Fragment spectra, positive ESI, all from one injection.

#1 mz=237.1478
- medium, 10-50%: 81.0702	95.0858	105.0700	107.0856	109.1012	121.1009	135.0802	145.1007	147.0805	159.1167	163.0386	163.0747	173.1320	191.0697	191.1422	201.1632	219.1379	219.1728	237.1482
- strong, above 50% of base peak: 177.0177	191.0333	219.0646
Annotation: Ion formula C14H21O3+; adduct and structure open. RT = 497 s

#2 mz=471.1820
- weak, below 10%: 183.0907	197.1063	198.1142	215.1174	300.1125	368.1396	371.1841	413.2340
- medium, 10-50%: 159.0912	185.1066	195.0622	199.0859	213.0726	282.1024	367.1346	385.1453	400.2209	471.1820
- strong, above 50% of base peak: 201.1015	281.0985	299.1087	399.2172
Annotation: [M+Na]+ of C20H32O11; best candidate, uncertain: CC(O)CC(=O)OC(C)CC(=O)OC(C)CC(=O)OC(C)CC(=O)OC(C)CC(=O)O. Likely class: Carboxylic acids and derivatives. Another ion of the same compound would help confirm this. RT = 501 s.
Peak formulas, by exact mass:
- 195.0622 = C8H12NaO4+
- 213.0726 = C8H14NaO5+
- 281.0985 = C12H18NaO6+
- 299.1087 = C12H20NaO7+
- 367.1346 = C16H24NaO8+
- 385.1453 = C16H26NaO9+ (loss of C4H6O2)
- 471.1820 = precursor

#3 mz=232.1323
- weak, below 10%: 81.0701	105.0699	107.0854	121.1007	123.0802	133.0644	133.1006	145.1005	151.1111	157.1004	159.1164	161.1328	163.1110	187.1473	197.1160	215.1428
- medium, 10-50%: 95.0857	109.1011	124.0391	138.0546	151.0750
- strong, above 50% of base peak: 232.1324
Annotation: Ion C14H18NO2+, likely [M+H]+ of C14H17NO2; structure open. RT = 506 s.
Peak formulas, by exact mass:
- 81.0701 = C6H9+
- 95.0857 = C7H11+
- 105.0699 = C8H9+
- 107.0854 = C8H11+
- 109.1011 = C8H13+
- 121.1007 = C9H13+
- 123.0802 = C8H11O+
- 124.0391 = C6H6NO2+
- 133.0644 = C9H9O+ (loss of C5H9NO)
- 133.1006 = C10H13+ (loss of C4H5NO2)
- 138.0546 = C7H8NO2+ (loss of C7H10)
- 145.1005 = C11H13+ (loss of C3H5NO2)
- 151.0750 = C9H11O2+ (loss of C5H7N)
- 151.1111 = C10H15O+ (loss of C4H3NO)
- 157.1004 = C12H13+ (loss of C2H5NO2)
- 159.1164 = C12H15+ (loss of C2H3NO2)
- 161.1328 = C12H17+ (loss of C2HNO2)
- 163.1110 = C11H15O+ (loss of C3H3NO)
- 232.1324 = precursor

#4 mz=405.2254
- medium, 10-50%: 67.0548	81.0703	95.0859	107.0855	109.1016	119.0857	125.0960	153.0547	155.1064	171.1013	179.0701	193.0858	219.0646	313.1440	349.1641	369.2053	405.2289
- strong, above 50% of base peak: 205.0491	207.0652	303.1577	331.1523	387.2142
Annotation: Ion C23H33O6+, likely [M+H]+ of C23H32O6; structure open. RT = 518 s.
Peak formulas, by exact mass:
- 67.0548 = C5H7+
- 81.0703 = C6H9+
- 95.0859 = C7H11+
- 107.0855 = C8H11+
- 109.1016 = C8H13+
- 119.0857 = C9H11+
- 125.0960 = C8H13O+
- 153.0547 = C8H9O3+
- 155.1064 = C9H15O2+
- 171.1013 = C9H15O3+
- 179.0701 = C10H11O3+
- 193.0858 = C11H13O3+
- 205.0491 = C11H9O4+
- 207.0652 = C11H11O4+
- 219.0646 = C12H11O4+
- 303.1577 = C18H23O4+
- 331.1523 = C19H23O5+ (loss of C4H10O)
- 349.1641 = C19H25O6+ (loss of C4H8)
- 369.2053 = C23H29O4+ (loss of 2 H2O)
- 405.2289 = precursor

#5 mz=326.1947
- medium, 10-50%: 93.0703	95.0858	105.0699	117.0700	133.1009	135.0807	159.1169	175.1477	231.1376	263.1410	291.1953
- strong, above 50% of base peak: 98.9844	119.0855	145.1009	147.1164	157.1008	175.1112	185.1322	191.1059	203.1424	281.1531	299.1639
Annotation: Ion C17H28NO5+, likely [M+NH4]+ of C17H24O5; structure open. RT = 523 s.
Structure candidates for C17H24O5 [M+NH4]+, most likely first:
- CC(=O)OC1CCC2(C)CCC3C(C)C(=O)OC3C23OC13C 0.04
- C=C1CCC(OC(C)=O)C2(C)CCC3C(C)C(=O)OC3C12O 0.04
- C=C1CCC(O)C2(C)CC3OC(=O)C(C)C3C(OC(C)=O)C12 0.03
- something else 0.89
Peak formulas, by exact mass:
- 93.0703 = C7H9+
- 95.0858 = C7H11+
- 105.0699 = C8H9+
- 117.0700 = C9H9+
- 119.0855 = C9H11+
- 133.1009 = C10H13+
- 135.0807 = C9H11O+
- 145.1009 = C11H13+
- 147.1164 = C11H15+
- 157.1008 = C12H13+
- 159.1169 = C12H15+
- 175.1112 = C12H15O+
- 175.1477 = C13H19+
- 185.1322 = C14H17+
- 191.1059 = C12H15O2+
- 203.1424 = C14H19O+
- 231.1376 = C15H19O2+ (loss of C2H9NO3)

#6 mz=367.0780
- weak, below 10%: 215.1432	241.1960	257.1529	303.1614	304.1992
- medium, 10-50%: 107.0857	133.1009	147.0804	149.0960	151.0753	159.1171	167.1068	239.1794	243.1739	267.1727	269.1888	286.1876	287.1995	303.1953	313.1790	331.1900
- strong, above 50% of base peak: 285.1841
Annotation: Best ion formula, uncertain: C18H16NaO7+. Another ion of the same compound would help confirm this. Some main peaks are unassigned, so the spectrum may be mixed. RT = 524 s

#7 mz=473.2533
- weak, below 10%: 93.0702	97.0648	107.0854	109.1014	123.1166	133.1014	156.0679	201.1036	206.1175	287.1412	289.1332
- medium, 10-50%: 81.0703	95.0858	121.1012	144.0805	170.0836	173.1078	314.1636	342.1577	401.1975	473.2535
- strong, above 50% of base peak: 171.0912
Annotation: By mass alone: 173.1078 C11H13N2+, 171.0912 C11H11N2+, 144.0805 C10H10N+, 133.1014 C10H13+, 123.1166 C9H15+, 121.1012 C9H13+, 109.1014 C8H13+, 107.0854 C8H11+, 97.0648 C6H9O+, 95.0858 C7H11+, 93.0702 C7H9+, 81.0703 C6H9+. RT = 526 s

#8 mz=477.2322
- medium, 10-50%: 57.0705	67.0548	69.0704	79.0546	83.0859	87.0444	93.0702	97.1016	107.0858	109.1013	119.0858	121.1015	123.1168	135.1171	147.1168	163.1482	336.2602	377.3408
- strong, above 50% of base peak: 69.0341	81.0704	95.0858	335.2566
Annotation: Tentative formulas, best first: C22H37O11+ (score 0.79, explains 90%). If right, neutral C22H36O11, [M+H]+. Assuming C22H37O11+: peaks explained: 163.1482 C12H19+, 147.1168 C11H15+, 135.1171 C10H15+, 123.1168 C9H15+, 121.1015 C9H13+, 119.0858 C9H11+, 109.1013 C8H13+, 107.0858 C8H11+, 97.1016 C7H13+, 95.0858 C7H11+, 93.0702 C7H9+, 87.0444 C4H7O2+, 83.0859 C6H11+, 81.0704 C6H9+, 79.0546 C6H7+, 69.0704 C5H9+, 69.0341 C4H5O+, 67.0548 C5H7+, 57.0705 C4H9+. RT = 531 s

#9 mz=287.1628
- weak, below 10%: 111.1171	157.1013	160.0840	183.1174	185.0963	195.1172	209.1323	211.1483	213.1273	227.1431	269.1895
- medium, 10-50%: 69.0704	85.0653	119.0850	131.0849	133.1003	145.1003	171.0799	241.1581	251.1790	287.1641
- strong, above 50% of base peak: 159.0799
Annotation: Ion C18H23O3+, likely [M+H]+ of C18H22O3; structure open. Likely class: Prenol lipids. RT = 556 s.
Structure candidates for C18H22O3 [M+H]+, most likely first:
- Cc1ccc2c(c1)C(=O)CC1C(C)(C(=O)O)CCCC21C 0.10
- CC(=O)c1ccc2c(c1)C1(C)CCCC2(C)C1CC(=O)O 0.05
- something else 0.85
Peak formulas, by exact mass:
- 69.0704 = C5H9+
- 85.0653 = C5H9O+
- 111.1171 = C8H15+
- 119.0850 = C9H11+
- 131.0849 = C10H11+
- 133.1003 = C10H13+
- 145.1003 = C11H13+
- 157.1013 = C12H13+
- 159.0799 = C11H11O+
- 171.0799 = C12H11O+
- 183.1174 = C14H15+
- 185.0963 = C13H13O+
- 195.1172 = C15H15+ (loss of C3H8O3)
- 209.1323 = C16H17+ (loss of C2H6O3)
- 211.1483 = C16H19+ (loss of C2H4O3)
- 213.1273 = C15H17O+ (loss of C3H6O2)
- 227.1431 = C16H19O+ (loss of C2H4O2)
- 241.1581 = C17H21O+ (loss of CH2O2)
- 287.1641 = precursor

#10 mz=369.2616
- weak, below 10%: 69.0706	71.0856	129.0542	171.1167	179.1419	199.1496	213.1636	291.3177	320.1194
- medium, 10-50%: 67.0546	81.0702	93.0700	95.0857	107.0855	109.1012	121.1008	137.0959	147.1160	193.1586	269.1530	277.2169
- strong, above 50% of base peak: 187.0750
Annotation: Best ion formula, uncertain: C21H37O5+. RT = 556 s.
Peak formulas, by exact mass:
- 67.0546 = C5H7+
- 69.0706 = C5H9+
- 71.0856 = C5H11+
- 81.0702 = C6H9+
- 93.0700 = C7H9+
- 95.0857 = C7H11+
- 107.0855 = C8H11+
- 109.1012 = C8H13+
- 121.1008 = C9H13+
- 129.0542 = C6H9O3+
- 137.0959 = C9H13O+
- 147.1160 = C11H15+
- 171.1167 = C13H15+
- 179.1419 = C12H19O+
- 187.0750 = C12H11O2+
- 193.1586 = C13H21O+
- 277.2169 = C18H29O2+ (loss of C3H8O3)

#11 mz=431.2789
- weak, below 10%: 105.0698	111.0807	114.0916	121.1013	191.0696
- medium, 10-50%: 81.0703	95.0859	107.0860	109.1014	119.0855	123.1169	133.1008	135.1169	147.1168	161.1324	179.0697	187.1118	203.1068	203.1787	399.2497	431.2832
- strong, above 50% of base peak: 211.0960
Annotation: Tentatively Insuetusin B1, COC(=O)C1=C(C)C2(C)CC3C(C)(CCC4C(C)(C)C(O)CCC34C)OC2=C(C)C1=O or a related isomer (C26H38O5, [M+H]+). RT = 557 s.
Peak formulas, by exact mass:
- 81.0703 = C6H9+
- 95.0859 = C7H11+
- 105.0698 = C8H9+
- 107.0860 = C8H11+
- 109.1014 = C8H13+
- 111.0807 = C7H11O+
- 119.0855 = C9H11+
- 121.1013 = C9H13+
- 123.1169 = C9H15+
- 133.1008 = C10H13+
- 135.1169 = C10H15+
- 147.1168 = C11H15+
- 161.1324 = C12H17+
- 179.0697 = C10H11O3+
- 187.1118 = C13H15O+
- 191.0696 = C11H11O3+
- 203.1068 = C13H15O2+
- 203.1787 = C15H23+
- 211.0960 = C11H15O4+
- 431.2832 = precursor

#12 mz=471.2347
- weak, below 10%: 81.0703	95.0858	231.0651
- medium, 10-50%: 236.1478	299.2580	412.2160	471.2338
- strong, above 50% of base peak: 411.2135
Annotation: Best ion formula, uncertain: C27H35O7+. A better scan would help confirm this. RT = 559 s

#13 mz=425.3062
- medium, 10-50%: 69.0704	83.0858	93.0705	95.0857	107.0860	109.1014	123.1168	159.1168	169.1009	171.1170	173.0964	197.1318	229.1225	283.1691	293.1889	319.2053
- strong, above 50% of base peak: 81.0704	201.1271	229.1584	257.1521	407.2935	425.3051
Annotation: By mass alone: 171.1170 C13H15+, 169.1009 C13H13+, 159.1168 C12H15+, 123.1168 C9H15+, 109.1014 C8H13+, 107.0860 C8H11+, 95.0857 C7H11+, 83.0858 C6H11+, 81.0704 C6H9+, 69.0704 C5H9+. RT = 568 s

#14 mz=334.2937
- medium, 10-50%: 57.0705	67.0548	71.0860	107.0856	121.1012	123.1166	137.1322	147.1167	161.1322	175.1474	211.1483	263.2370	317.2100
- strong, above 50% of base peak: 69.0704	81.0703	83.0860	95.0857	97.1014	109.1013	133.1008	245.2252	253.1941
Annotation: [M+NH4]+ of C18H36O4; probably 9,10-Dihydroxystearic acid, CCCCCCCCC(O)C(O)CCCCCCCC(=O)O or a near isomer. Likely class: Fatty Acyls. RT = 568 s.
Structure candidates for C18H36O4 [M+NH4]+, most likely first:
- 9,10-Dihydroxystearic acid, CCCCCCCCC(O)C(O)CCCCCCCC(=O)O 0.47
- 9,18-dihydroxyoctadecanoic acid, O=C(O)CCCCCCCC(O)CCCCCCCCCO 0.05
- 10,11-dihydroxy stearic acid, CCCCCCCC(O)C(O)CCCCCCCCC(=O)O 0.04
- 10,18-dihydroxyoctadecanoic acid, O=C(O)CCCCCCCCC(O)CCCCCCCCO 0.04
- 8,10-dihydroxyoctadecanoic acid, CCCCCCCCC(O)CC(O)CCCCCCC(=O)O 0.03
- something else 0.37
Peak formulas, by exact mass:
- 57.0705 = C4H9+
- 67.0548 = C5H7+
- 69.0704 = C5H9+
- 71.0860 = C5H11+
- 81.0703 = C6H9+
- 83.0860 = C6H11+
- 95.0857 = C7H11+
- 97.1014 = C7H13+
- 107.0856 = C8H11+
- 109.1013 = C8H13+
- 121.1012 = C9H13+
- 123.1166 = C9H15+
- 133.1008 = C10H13+
- 137.1322 = C10H17+
- 147.1167 = C11H15+
- 161.1322 = C12H17+
- 175.1474 = C13H19+
- 245.2252 = C18H29+ (loss of H11NO4)
- 263.2370 = C18H31O+ (loss of H9NO3)

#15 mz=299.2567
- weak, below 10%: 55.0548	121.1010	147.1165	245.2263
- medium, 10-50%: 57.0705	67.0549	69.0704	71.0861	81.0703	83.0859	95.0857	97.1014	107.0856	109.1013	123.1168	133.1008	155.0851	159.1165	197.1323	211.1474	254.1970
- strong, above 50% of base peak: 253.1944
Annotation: Ion formula C18H35O3+; adduct and structure open. RT = 570 s.
Structure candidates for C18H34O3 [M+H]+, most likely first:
- FA 18:1+1O, CCCCCCCCC1OC1CCCCCCCC(=O)O 0.11
- 10-Oxooctadecanoic acid, CCCCCCCCC(=O)CCCCCCCCC(=O)O 0.04
- something else 0.85
Peak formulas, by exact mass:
- 55.0548 = C4H7+
- 57.0705 = C4H9+
- 67.0549 = C5H7+
- 69.0704 = C5H9+
- 71.0861 = C5H11+
- 81.0703 = C6H9+
- 83.0859 = C6H11+
- 95.0857 = C7H11+
- 97.1014 = C7H13+
- 107.0856 = C8H11+
- 109.1013 = C8H13+
- 121.1010 = C9H13+
- 123.1168 = C9H15+
- 133.1008 = C10H13+
- 147.1165 = C11H15+
- 159.1165 = C12H15+
- 245.2263 = C18H29+ (loss of 3 H2O)

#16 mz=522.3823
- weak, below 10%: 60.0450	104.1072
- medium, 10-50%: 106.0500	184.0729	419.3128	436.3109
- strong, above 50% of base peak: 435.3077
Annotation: By mass alone: 106.0500 C3H8NO3+, 104.1072 C5H14NO+. RT = 574 s

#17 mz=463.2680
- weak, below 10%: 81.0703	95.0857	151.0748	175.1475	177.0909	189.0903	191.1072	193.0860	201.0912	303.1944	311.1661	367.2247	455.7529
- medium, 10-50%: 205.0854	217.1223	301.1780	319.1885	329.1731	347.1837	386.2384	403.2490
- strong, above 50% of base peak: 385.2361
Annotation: Ion C26H39O7+, likely [M+H]+ of C26H38O7; structure open. RT = 581 s.
Structure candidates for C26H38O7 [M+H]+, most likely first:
- COc1cc(OC)c2c(c1)C(CCCCCCCCCC(=O)CCC(C)OC(C)=O)OC2=O (in silico) 0.12
- CJ-13, COc1cc(OC)c2c(c1)C(CCCCCCCCCC(CCC(C)=O)OC(C)=O)OC2=O 0.05
- something else 0.83
Peak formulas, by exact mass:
- 81.0703 = C6H9+
- 175.1475 = C13H19+
- 177.0909 = C11H13O2+
- 189.0903 = C12H13O2+
- 191.1072 = C12H15O2+
- 193.0860 = C11H13O3+
- 205.0854 = C12H13O3+
- 217.1223 = C14H17O2+
- 303.1944 = C19H27O3+
- 329.1731 = C20H25O4+
- 347.1837 = C20H27O5+
- 385.2361 = C24H33O4+ (loss of C2H6O3)
- 403.2490 = C24H35O5+ (loss of C2H4O2)

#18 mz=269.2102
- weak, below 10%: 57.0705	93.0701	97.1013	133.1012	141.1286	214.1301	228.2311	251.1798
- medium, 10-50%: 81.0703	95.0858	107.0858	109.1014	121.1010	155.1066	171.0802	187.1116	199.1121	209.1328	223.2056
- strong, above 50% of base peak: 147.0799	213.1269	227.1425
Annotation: Best ion formula, uncertain: C16H29O3+. RT = 582 s.
Peak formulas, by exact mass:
- 57.0705 = C4H9+
- 81.0703 = C6H9+
- 93.0701 = C7H9+
- 95.0858 = C7H11+
- 97.1013 = C7H13+
- 107.0858 = C8H11+
- 109.1014 = C8H13+
- 121.1010 = C9H13+
- 133.1012 = C10H13+
- 147.0799 = C10H11O+
- 155.1066 = C9H15O2+
- 223.2056 = C15H27O+ (loss of CH2O2)

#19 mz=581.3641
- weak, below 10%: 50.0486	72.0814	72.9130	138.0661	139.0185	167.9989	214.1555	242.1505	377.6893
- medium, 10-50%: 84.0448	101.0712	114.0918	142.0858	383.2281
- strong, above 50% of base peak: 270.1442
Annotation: Tentative formulas, best first: C28H49N6O7+ (score 0.13, explains 82%). By mass alone: 142.0858 C7H12NO2+, 138.0661 C6H8N3O+, 114.0918 C6H12NO+, 101.0712 C4H9N2O+, 84.0448 C4H6NO+, 72.0814 C4H10N+. RT = 585 s

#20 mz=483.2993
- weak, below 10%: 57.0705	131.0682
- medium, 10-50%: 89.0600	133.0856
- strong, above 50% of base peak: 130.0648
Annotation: Best ion formula, uncertain: C32H39N2O2+. RT = 627 s.
Structure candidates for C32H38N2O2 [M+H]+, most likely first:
- Prochaetoglobosin-I, CC1=CC(C)CC=CC2C=C(C)C(C)C3C(Cc4c[nH]c5ccccc45)N=C(O)C23C(=O)C=CCC1 0.24
- CC=C(C)C=CC=CCC(C)C=C(C)CCC=CC(=O)C1=CC(Cc2c[nH]c3ccccc23)NC1=O 0.07
- something else 0.69
Peak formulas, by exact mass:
- 130.0648 = C9H8N+

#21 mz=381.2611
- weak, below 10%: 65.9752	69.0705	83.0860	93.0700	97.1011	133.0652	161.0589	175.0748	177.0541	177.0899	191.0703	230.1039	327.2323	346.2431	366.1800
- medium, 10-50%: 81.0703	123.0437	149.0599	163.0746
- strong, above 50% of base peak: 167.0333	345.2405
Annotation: Tentatively Phanerosporic acid, CC(O)CCCCCCCCCCCCCc1cc(O)cc(O)c1C(=O)O or a related isomer (C22H36O5, [M+H]+). RT = 642 s.
Structure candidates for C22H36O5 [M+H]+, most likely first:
- Phanerosporic acid, CC(O)CCCCCCCCCCCCCc1cc(O)cc(O)c1C(=O)O 0.32
- something else 0.68
Peak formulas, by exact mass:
- 69.0705 = C5H9+
- 81.0703 = C6H9+
- 83.0860 = C6H11+
- 93.0700 = C7H9+
- 97.1011 = C7H13+
- 123.0437 = C7H7O2+
- 133.0652 = C9H9O+
- 149.0599 = C9H9O2+
- 161.0589 = C10H9O2+
- 163.0746 = C10H11O2+
- 167.0333 = C8H7O4+
- 175.0748 = C11H11O2+
- 177.0541 = C10H9O3+
- 177.0899 = C11H13O2+
- 191.0703 = C11H11O3+
- 327.2323 = C22H31O2+ (loss of 3 H2O)

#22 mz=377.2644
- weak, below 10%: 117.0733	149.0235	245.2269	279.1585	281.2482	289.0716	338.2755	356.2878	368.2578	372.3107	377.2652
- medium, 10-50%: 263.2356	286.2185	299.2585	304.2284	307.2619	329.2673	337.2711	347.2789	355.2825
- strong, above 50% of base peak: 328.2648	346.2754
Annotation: Ion formula C21H38NaO4+; adduct and structure open. Another ion of the same compound would help confirm this. Some main peaks are unassigned, so the spectrum may be mixed. RT = 646 s

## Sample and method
Listed for the study as a whole: Bacteria, Fungi
Acquired on: Q Exactive Plus
Material: building material coupon swab
Setting: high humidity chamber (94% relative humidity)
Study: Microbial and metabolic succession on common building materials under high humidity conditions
Keywords: metabolomics, built environment
